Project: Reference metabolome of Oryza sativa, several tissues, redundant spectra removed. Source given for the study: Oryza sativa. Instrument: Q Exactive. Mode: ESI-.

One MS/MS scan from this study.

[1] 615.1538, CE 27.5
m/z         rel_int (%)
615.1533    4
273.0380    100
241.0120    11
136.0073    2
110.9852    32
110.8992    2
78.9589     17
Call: Ranked ion formulas (unconfirmed): C19H36O20P-, score 0.84; C20H32N4O16P-, score 0.16. The first would be C19H37O20P as [M-H]-. Under C19H36O20P-: main product ions: 273.0380 C7H14O9P-, 241.0120 C6H10O8P-, 110.9852 CH4O4P-, 78.9589 O3P-. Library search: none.
